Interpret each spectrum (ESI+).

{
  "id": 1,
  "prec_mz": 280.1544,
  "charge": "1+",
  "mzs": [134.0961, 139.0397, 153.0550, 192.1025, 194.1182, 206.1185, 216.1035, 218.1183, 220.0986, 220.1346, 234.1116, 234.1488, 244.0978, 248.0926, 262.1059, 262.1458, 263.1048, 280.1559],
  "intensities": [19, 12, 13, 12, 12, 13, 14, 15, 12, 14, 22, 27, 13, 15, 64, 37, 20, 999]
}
Ion formula probably C15H22NO4+. Retention time: 102 s.

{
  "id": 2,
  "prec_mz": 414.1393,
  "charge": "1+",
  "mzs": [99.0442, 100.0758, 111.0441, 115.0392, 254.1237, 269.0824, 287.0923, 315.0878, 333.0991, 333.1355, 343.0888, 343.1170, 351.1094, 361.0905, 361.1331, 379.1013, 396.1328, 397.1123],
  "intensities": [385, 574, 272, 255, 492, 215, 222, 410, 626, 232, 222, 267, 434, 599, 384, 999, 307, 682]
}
Composition C18H24NO10+; not identified further. Retention time: 100 s.

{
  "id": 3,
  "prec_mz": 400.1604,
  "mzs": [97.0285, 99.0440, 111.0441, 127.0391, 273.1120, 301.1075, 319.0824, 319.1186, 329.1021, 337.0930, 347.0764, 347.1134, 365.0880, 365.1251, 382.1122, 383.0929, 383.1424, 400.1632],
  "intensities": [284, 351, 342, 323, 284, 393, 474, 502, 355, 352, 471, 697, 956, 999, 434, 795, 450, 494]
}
Ion C18H26NO9+, likely [M+NH4]+ of C18H22O9; structure open. Retention time: 106 s.
Assigned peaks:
  400.1632 C18H26NO9+ (precursor)
  347.1134 C18H19O7+ loss of 2 H2O + NH3
  337.0930 C16H17O8+ loss of C2H9NO
  329.1021 C18H17O6+ loss of H9NO3
  319.1186 C17H19O6+ loss of CH7NO3
  319.0824 C16H15O7+ loss of C2H11NO2
  301.1075 C17H17O5+ loss of CH9NO4
  273.1120 C16H17O4+
  127.0391 C6H7O3+
  111.0441 C6H7O2+
  99.0440 C5H7O2+
  97.0285 C5H5O2+

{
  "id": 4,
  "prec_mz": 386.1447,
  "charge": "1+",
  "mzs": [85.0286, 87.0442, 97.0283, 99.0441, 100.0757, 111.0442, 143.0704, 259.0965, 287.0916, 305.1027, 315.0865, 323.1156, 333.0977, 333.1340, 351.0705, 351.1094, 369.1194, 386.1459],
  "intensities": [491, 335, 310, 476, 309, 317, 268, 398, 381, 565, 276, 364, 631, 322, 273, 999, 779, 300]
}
Composition C17H24NO9+; not identified further. Retention time: 101 s.
Assigned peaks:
  386.1459 C17H24NO9+ (precursor)
  369.1194 C17H21O9+ loss of NH3
  333.0977 C17H17O7+ loss of 2 H2O + NH3
  315.0865 C17H15O6+ loss of H9NO3
  305.1027 C16H17O6+ loss of CH7NO3
  287.0916 C16H15O5+ loss of CH9NO4
  259.0965 C15H15O4+
  143.0704 C7H11O3+
  111.0442 C6H7O2+
  99.0441 C5H7O2+
  97.0283 C5H5O2+
  87.0442 C4H7O2+
  85.0286 C4H5O2+

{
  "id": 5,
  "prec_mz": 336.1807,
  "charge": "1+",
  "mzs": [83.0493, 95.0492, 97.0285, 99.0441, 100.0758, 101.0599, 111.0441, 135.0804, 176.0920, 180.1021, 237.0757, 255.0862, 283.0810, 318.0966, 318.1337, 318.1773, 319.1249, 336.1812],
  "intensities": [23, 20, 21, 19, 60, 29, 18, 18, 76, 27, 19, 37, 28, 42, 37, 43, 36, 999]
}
Ion formula probably C18H26NO5+. Retention time: 97 s.
Assigned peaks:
  336.1812 C18H26NO5+ (precursor)
  237.0757 C12H13O5+ loss of C6H13N
  180.1021 C10H14NO2+
  176.0920 C7H14NO4+
  135.0804 C9H11O+
  111.0441 C6H7O2+
  101.0599 C5H9O2+
  100.0758 C5H10NO+
  99.0441 C5H7O2+
  97.0285 C5H5O2+
  95.0492 C6H7O+
  83.0493 C5H7O+

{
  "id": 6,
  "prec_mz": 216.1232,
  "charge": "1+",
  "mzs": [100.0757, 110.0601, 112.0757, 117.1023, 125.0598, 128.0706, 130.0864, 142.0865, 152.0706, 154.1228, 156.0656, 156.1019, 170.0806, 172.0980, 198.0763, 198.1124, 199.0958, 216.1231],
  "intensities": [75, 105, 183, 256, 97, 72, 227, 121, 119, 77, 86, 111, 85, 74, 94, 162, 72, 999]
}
Ion C10H18NO4+, likely [M+H]+ of C10H17NO4; structure open. Retention time: 100 s.
Assigned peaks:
  216.1231 C10H18NO4+ (precursor)
  199.0958 C10H15O4+ loss of NH3
  198.1124 C10H16NO3+ loss of H2O
  170.0806 C8H12NO3+ loss of C2H6O
  156.1019 C8H14NO2+ loss of C2H4O2
  156.0656 C7H10NO3+ loss of C3H8O
  154.1228 C9H16NO+ loss of CH2O3
  152.0706 C8H10NO2+ loss of C2H8O2
  142.0865 C7H12NO2+ loss of C3H6O2
  130.0864 C6H12NO2+ loss of C4H6O2
  128.0706 C6H10NO2+ loss of C4H8O2
  125.0598 C7H9O2+ loss of C3H9NO2
  112.0757 C6H10NO+
  110.0601 C6H8NO+
  100.0757 C5H10NO+

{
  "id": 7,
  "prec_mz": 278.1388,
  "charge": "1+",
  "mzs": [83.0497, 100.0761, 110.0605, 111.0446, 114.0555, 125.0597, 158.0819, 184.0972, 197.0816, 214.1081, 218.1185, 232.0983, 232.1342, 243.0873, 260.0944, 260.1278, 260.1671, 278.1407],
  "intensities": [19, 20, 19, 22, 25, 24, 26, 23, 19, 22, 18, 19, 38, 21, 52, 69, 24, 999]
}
Losses from the precursor: H2O to 260.1278, CH2O2 to 232.1342, C2H4O2 to 218.1185. Small ions: 125.0597 C7H9O2+, 114.0555 C5H8NO2+, 111.0446 C6H7O2+, 110.0605 C6H8NO+, 100.0761 C5H10NO+, 83.0497 C5H7O+. No confident formula. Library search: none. Retention time: 96 s.

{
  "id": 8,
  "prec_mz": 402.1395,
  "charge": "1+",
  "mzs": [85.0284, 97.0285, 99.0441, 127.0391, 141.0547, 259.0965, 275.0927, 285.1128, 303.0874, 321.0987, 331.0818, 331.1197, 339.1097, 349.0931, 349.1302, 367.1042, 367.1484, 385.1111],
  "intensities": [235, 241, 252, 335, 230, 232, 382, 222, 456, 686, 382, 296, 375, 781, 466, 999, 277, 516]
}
Ion C17H24NO10+, likely [M+NH4]+ of C17H20O10; structure open. Retention time: 104 s.

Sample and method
Source given for the study: environmental samples
Mass spectrometer: Q Exactive
Study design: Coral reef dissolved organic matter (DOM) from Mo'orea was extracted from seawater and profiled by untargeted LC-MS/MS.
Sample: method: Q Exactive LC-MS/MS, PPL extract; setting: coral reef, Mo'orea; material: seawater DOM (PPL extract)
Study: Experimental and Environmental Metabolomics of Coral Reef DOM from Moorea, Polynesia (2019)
